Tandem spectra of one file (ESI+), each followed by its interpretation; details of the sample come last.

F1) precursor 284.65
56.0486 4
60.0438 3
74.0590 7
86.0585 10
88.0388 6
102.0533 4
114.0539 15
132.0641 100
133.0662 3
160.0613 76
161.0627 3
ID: Reads as inorganic or metal-containing ion. A better scan would help confirm this. tR 1.8 min.

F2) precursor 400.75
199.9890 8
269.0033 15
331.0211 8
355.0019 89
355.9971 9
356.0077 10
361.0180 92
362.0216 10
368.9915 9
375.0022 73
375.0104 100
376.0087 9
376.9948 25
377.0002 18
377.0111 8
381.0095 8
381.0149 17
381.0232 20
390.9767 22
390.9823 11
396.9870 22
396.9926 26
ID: Reads as inorganic or metal-containing ion. A better scan would help confirm this. tR 1.8 min.

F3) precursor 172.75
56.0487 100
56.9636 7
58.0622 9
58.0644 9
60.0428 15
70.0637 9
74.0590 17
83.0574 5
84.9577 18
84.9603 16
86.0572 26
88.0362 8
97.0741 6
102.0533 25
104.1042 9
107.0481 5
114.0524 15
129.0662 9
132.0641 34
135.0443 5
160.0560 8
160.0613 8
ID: Reads as inorganic or metal-containing ion. A better scan would help confirm this. tR 1.8 min.

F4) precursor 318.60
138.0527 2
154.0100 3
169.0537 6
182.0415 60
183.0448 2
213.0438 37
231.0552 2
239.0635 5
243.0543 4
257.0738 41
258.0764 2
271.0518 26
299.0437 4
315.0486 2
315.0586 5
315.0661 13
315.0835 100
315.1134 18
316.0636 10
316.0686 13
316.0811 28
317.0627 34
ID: Reads as inorganic or metal-containing ion. A better scan would help confirm this. tR 1.8 min.

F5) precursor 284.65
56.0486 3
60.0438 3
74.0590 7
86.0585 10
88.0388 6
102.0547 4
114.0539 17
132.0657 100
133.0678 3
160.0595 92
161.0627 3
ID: Reads as inorganic or metal-containing ion. A better scan would help confirm this. tR 1.8 min.

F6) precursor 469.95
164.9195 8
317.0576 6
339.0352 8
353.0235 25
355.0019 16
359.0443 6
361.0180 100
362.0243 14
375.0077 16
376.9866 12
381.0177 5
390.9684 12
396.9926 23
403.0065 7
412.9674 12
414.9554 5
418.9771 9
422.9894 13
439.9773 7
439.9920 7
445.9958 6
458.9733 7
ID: Reads as inorganic or metal-containing ion. A better scan would help confirm this. tR 1.8 min.

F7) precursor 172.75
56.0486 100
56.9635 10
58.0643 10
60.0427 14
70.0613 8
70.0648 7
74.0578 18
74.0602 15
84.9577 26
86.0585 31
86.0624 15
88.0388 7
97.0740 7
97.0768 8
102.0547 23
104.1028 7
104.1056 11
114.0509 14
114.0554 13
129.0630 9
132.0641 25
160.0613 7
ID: Reads as inorganic or metal-containing ion. A better scan would help confirm this. tR 1.8 min.

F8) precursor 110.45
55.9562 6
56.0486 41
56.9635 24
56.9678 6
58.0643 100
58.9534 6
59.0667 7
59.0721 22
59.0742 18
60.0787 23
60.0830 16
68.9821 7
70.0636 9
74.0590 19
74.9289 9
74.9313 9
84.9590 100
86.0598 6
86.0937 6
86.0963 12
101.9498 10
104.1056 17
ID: Reads as inorganic or metal-containing ion. A better scan would help confirm this. tR 1.8 min.

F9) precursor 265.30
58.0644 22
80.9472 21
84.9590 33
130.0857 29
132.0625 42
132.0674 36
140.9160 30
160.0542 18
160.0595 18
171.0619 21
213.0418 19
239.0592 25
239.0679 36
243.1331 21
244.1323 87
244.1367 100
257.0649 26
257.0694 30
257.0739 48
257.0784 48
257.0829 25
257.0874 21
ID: Reads as inorganic or metal-containing ion. A better scan would help confirm this. tR 1.8 min.

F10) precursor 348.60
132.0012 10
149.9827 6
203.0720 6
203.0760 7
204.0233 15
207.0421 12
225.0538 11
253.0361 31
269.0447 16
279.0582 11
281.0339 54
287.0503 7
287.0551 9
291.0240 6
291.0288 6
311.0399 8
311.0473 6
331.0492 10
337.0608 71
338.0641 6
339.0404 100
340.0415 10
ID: Reads as inorganic or metal-containing ion. A better scan would help confirm this. tR 1.8 min.

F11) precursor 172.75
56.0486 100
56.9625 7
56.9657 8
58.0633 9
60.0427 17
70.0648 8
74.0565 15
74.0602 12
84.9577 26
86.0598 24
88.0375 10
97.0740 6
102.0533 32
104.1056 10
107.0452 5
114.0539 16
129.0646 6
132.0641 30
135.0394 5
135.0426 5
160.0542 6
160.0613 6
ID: Reads as inorganic or metal-containing ion. A better scan would help confirm this. tR 1.8 min.

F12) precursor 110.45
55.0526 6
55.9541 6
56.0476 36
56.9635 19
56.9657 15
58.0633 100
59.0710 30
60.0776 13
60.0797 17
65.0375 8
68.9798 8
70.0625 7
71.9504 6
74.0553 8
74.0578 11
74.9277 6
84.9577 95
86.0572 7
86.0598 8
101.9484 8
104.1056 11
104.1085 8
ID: Reads as inorganic or metal-containing ion. A better scan would help confirm this. tR 1.8 min.

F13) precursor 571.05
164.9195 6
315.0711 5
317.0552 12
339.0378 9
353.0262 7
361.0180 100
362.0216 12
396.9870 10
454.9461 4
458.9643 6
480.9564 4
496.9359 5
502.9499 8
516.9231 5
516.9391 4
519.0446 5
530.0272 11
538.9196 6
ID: Reads as inorganic or metal-containing ion. A better scan would help confirm this. tR 1.8 min.

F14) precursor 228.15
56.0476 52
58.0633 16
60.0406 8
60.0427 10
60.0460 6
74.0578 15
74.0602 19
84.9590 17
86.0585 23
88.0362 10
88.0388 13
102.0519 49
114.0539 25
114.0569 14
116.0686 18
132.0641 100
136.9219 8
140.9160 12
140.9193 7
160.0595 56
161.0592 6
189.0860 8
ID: Reads as inorganic or metal-containing ion. A better scan would help confirm this. tR 1.8 min.

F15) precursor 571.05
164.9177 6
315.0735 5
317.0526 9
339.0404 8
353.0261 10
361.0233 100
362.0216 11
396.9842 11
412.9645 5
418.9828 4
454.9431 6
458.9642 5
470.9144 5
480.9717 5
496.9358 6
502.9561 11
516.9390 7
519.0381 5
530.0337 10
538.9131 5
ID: Reads as inorganic or metal-containing ion. A better scan would help confirm this. tR 1.8 min.

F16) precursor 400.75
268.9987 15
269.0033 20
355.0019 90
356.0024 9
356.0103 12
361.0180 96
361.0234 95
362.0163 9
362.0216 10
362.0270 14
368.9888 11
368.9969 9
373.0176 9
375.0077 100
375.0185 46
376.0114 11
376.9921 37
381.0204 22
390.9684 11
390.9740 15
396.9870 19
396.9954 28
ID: Reads as inorganic or metal-containing ion. A better scan would help confirm this. tR 1.8 min.

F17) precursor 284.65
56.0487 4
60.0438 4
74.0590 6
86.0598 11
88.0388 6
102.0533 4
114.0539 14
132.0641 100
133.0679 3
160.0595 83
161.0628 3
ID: Reads as inorganic or metal-containing ion. A better scan would help confirm this. tR 1.8 min.

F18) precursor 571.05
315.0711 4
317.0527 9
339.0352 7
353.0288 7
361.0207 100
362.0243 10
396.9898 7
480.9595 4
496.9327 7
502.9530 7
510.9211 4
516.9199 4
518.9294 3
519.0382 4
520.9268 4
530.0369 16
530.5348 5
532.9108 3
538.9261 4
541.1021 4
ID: Reads as inorganic or metal-containing ion. A better scan would help confirm this. tR 1.8 min.

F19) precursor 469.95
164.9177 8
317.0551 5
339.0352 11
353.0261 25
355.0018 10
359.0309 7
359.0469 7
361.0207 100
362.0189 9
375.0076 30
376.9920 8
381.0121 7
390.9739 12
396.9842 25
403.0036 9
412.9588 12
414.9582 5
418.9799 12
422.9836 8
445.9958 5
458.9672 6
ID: Reads as inorganic or metal-containing ion. A better scan would help confirm this. tR 1.8 min.

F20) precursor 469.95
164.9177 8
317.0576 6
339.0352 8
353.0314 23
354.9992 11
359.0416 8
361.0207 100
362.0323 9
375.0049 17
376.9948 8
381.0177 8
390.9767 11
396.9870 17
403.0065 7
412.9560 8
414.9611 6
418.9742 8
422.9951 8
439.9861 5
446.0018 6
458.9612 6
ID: Reads as inorganic or metal-containing ion. A better scan would help confirm this. tR 1.8 min.

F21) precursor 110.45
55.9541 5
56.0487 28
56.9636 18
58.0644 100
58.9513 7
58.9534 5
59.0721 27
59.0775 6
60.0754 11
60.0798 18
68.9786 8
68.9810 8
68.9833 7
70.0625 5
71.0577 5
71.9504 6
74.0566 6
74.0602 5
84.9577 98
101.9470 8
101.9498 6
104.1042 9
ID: Reads as inorganic or metal-containing ion. A better scan would help confirm this. tR 1.8 min.

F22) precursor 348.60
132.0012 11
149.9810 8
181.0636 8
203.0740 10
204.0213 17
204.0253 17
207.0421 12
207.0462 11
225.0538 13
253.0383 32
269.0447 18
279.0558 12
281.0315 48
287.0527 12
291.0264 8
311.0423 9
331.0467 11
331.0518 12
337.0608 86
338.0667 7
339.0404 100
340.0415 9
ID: Reads as inorganic or metal-containing ion. A better scan would help confirm this. tR 1.8 min.

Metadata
Study organism: Water
Study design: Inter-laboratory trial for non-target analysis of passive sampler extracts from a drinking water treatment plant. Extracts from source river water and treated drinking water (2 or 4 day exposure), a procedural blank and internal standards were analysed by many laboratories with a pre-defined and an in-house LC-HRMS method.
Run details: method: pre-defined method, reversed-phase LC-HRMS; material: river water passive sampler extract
